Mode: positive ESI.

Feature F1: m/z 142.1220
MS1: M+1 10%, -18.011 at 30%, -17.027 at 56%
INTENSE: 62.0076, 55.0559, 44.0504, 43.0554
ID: Best ion formula, uncertain: C8H16NO+. Some main peaks are unassigned, so the spectrum may be mixed. Eluted at 3.4 min.

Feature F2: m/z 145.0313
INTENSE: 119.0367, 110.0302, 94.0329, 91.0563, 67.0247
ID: Best ion formula, uncertain: C6H9O2S+. Another ion of the same compound would help confirm this. Some main peaks are unassigned, so the spectrum may be mixed. The spectrum may be mixed. Eluted at 3.5 min.

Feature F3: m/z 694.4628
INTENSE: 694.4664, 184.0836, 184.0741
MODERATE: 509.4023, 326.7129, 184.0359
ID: Best ion formula, uncertain: C35H69NO10P+. (p = 0.53) The spectrum may be mixed. Eluted at 3.5 min.
Peak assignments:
  694.4664 C35H69NO10P+ precursor
  184.0359 C4H11NO5P+
Candidates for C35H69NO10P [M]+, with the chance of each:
  CCCCCCCCCCCC(=O)OC1C(COP(=O)(O)OCC[N+](C)(C)C)OC(OC)C1OC(=O)CCCCCCCCCCC, p=30%
  none of these, p=70%

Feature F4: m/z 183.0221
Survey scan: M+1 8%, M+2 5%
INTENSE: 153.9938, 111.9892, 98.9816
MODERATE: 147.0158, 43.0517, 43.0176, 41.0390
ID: Likely inorganic or metal-containing ion. A better scan would help confirm this. (p = 0.78). Eluted at 3.4 min.

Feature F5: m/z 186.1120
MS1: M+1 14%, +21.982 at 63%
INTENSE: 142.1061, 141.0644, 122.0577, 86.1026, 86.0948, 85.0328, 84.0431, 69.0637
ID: The ion is C9H16NO3+. A better scan would help confirm this. Some main peaks are unassigned, so the spectrum may be mixed. Eluted at 3.4 min.

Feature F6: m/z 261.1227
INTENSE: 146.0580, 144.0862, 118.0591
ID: Best ion formula, uncertain: C14H17N2O3+. A better scan would help confirm this. Some main peaks are unassigned, so the spectrum may be mixed. The spectrum may be mixed. Eluted at 3.4 min.

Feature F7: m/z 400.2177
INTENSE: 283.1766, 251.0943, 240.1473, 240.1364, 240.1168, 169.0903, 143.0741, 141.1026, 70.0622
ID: Ion C17H30N5O6+, likely [M+H]+ of C17H29N5O6; structure open. A better scan would help confirm this. (p = 0.80). Eluted at 3.5 min.
Peak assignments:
  283.1766 C13H23N4O3+ (loss of C4H7NO3)
  240.1168 C7H18N3O6+ (loss of C10H12N2)
  141.1026 C7H13N2O+
Candidates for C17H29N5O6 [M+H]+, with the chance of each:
  CC(N)C(=O)N1CCCC1C(=O)NC(C)C(=O)NC(C)C(=O)NC(C)C(=O)O (in silico), p=9%
  CC(NC(=O)C(C)NC(=O)C(C)NC(=O)C(C)NC(=O)C1CCCN1)C(=O)O, p=4%
  none of these, p=87%

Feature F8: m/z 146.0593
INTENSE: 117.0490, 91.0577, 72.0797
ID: The ion is C9H8NO+. A better scan would help confirm this. Some main peaks are unassigned, so the spectrum may be mixed. Eluted at 3.4 min.

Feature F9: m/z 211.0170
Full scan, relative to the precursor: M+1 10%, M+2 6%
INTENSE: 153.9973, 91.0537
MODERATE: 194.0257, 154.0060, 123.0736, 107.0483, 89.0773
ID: The ion is C8H7N2O3S+. Another ion of the same compound would help confirm this. Eluted at 3.4 min.

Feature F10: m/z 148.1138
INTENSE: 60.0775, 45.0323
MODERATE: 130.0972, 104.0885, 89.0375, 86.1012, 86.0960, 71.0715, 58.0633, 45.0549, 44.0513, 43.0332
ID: Low-mass fragments fit 86.0960 C5H12N+. Eluted at 3.5 min.

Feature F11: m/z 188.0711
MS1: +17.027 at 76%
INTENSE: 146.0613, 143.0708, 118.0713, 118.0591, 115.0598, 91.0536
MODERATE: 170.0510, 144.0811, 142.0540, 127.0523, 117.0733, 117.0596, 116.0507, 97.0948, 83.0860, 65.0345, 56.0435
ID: The ion is C11H10NO2+. A better scan would help confirm this. Some main peaks are unassigned, so the spectrum may be mixed. Eluted at 3.5 min.

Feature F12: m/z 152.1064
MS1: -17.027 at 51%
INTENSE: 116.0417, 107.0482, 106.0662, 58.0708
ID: Ion C9H14NO+, likely [M+H]+ of C9H13NO; structure open. (p = 0.71). Eluted at 3.4 min.
Peak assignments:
  107.0482 C7H7O+ (loss of C2H7N)
  106.0662 C7H8N+ (loss of C2H6O)
Candidates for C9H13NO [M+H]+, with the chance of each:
  Gepefrine, CC(N)Cc1cccc(O)c1, p=26%
  none of these, p=74%

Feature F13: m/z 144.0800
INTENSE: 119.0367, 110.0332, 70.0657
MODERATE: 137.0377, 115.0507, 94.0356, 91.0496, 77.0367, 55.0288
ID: The ion is C10H10N+. A better scan would help confirm this. Some main peaks are unassigned, so the spectrum may be mixed. Eluted at 3.5 min.

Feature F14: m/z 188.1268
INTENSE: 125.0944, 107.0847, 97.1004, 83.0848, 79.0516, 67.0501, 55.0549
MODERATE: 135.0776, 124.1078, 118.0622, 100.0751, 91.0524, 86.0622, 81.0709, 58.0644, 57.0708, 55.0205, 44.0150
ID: Ion C9H18NO3+, likely [M+H]+ of C9H17NO3; structure open. A better scan would help confirm this. (p = 0.92) The spectrum may be mixed. Eluted at 3.4 min.
Peak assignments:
  107.0847 C8H11+ (loss of CH7NO3)
  100.0751 C5H10NO+ (loss of C4H8O2)
  97.1004 C7H13+ (loss of C2H5NO3)
  83.0848 C6H11+ (loss of C3H7NO3)
  81.0709 C6H9+ (loss of C3H9NO3)
  58.0644 C3H8N+ (loss of C6H10O3)
  57.0708 C4H9+ (loss of C5H9NO3)
  55.0549 C4H7+ (loss of C5H11NO3)
Candidates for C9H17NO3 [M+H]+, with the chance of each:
  9-amino-9-oxononanoic acid, NC(=O)CCCCCCCC(=O)O, p=39%
  none of these, p=61%

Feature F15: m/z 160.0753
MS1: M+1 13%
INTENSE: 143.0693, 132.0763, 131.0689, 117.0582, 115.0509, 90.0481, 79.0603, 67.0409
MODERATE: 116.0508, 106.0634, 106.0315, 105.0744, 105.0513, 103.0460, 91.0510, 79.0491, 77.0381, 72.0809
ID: The ion is C10H10NO+. Some main peaks are unassigned, so the spectrum may be mixed. Eluted at 3.4 min.

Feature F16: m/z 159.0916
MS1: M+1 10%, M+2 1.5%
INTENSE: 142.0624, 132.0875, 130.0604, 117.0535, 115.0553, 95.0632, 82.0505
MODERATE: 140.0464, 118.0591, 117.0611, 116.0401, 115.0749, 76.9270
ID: Ion C10H11N2+, likely [M+H]+ of C10H10N2; structure open. Some main peaks are unassigned, so the spectrum may be mixed. Eluted at 3.5 min.

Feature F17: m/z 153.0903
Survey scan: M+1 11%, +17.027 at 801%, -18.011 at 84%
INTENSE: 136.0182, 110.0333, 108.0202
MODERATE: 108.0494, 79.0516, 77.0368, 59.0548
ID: Best ion formula, uncertain: C9H13O2+. Another ion of the same compound would help confirm this. Some main peaks are unassigned, so the spectrum may be mixed. Eluted at 3.4 min.

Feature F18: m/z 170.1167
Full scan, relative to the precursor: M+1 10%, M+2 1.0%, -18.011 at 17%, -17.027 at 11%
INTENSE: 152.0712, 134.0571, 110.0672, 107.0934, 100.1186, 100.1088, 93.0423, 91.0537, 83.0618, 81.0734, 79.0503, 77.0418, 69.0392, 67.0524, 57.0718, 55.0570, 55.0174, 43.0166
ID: Best ion formula, uncertain: C9H16NO2+. Some main peaks are unassigned, so the spectrum may be mixed. Eluted at 3.4 min.

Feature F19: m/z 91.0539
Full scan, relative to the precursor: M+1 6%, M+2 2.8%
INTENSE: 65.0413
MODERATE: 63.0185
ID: The ion is C7H7+. A better scan would help confirm this. Some main peaks are unassigned, so the spectrum may be mixed. Eluted at 3.5 min.

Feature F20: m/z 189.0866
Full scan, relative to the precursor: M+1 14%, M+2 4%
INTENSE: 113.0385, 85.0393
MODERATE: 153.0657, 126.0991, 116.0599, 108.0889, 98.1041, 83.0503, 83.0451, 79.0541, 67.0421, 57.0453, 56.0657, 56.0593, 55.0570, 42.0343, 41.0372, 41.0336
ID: Best ion formula, uncertain: C7H13N2O4+. (p = 0.80). Eluted at 3.4 min.
Peak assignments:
  153.0657 C7H9N2O2+ (loss of 2 H2O)
  85.0393 C3H5N2O+ (loss of C4H8O3)
  83.0503 C5H7O+ (loss of C2H6N2O3)
  79.0541 C6H7+ (loss of CH6N2O4)
  57.0453 C2H5N2+ (loss of C5H8O4)
  42.0343 C2H4N+ (loss of C5H9NO4)
  41.0372 C3H5+ (loss of C4H8N2O4)

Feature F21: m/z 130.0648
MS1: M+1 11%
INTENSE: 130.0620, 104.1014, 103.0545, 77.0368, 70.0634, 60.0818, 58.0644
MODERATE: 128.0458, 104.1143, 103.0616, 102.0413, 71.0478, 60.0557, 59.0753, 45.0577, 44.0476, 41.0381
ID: The ion is C9H8N+. A better scan would help confirm this. Some main peaks are unassigned, so the spectrum may be mixed. Eluted at 3.5 min.

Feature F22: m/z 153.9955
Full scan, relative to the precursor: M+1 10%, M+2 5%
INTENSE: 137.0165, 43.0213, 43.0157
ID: The ion is C6H4NO2S+. Possibly formed in the source. Some main peaks are unassigned, so the spectrum may be mixed. Eluted at 3.4 min.

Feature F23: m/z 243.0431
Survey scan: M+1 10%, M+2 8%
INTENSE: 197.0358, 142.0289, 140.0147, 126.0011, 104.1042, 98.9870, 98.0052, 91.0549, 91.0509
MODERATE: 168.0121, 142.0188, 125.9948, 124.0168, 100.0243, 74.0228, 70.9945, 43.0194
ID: Mass differences fit C2H5NO2 to 168.0121. Low-mass fragments fit 91.0549 C7H7+, 74.0228 C2H4NO2+. Commonly read as 91.0549 (benzyl or tropylium), though other structures fit. Eluted at 3.5 min.

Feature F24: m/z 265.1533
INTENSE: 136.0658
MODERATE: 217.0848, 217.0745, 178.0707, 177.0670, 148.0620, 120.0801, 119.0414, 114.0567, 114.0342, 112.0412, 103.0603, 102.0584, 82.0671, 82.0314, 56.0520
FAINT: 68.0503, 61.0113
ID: Best ion formula, uncertain: C14H21N2O3+. A better scan would help confirm this. Some main peaks are unassigned, so the spectrum may be mixed. The spectrum may be mixed. Eluted at 3.4 min.

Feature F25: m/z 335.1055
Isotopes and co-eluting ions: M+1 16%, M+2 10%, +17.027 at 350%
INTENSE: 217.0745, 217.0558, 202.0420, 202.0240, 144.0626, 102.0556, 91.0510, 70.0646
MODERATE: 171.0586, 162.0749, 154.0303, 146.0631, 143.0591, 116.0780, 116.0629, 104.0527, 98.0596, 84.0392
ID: Best ion formula, uncertain: C16H19N2O4S+. Another ion of the same compound would help confirm this. (p = 0.79). Eluted at 3.4 min.
Peak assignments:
  217.0745 C15H9N2+ (loss of CH10O4S)
  171.0586 C7H11N2OS+ (loss of C9H8O3)
  162.0749 C6H12NO4+ (loss of C10H7NS)
  146.0631 C6H12NOS+ (loss of C10H7NO3)
  143.0591 C9H7N2+ (loss of C7H12O4S)
  104.0527 C4H10NS+
  102.0556 C4H8NO2+
  98.0596 C5H8NO+
  91.0510 C2H7N2O2+
  70.0646 C4H8N+

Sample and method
Sample origin: Homo sapiens
Instrument: ABI Sciex 6600 TripleTOF
This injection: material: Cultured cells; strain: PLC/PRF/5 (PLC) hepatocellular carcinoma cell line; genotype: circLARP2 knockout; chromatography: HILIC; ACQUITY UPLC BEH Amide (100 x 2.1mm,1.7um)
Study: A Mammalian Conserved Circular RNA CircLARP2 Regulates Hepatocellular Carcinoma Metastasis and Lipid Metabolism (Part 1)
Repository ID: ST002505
